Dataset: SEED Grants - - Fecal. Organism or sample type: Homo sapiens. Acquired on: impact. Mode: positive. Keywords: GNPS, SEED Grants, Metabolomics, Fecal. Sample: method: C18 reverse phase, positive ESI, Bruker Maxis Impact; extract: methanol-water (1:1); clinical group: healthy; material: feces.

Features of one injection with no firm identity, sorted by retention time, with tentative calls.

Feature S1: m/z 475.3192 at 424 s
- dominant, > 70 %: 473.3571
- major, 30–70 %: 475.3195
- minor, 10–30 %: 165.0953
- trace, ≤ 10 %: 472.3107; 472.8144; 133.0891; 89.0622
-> Tentative composition C27H43N2O5+. The call may need more than this one scan. Much of the strong signal is not assigned to this ion.

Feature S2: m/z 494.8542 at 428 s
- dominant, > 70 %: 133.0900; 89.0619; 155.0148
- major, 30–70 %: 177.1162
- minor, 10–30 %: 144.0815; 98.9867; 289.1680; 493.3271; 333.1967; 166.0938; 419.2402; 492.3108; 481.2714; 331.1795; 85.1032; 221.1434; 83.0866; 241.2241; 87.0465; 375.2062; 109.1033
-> By mass alone: 144.0815 C10H10N+, 83.0866 C6H11+.

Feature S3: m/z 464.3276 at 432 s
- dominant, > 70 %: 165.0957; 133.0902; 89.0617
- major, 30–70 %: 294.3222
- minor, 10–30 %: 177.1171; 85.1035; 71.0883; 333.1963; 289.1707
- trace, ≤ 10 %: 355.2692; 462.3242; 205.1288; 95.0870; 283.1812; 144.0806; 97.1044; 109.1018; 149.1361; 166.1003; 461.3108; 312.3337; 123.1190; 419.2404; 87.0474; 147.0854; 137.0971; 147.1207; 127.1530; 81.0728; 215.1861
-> By mass alone: 144.0806 C10H10N+, 137.0971 C9H13O+, 109.1018 C8H13+.
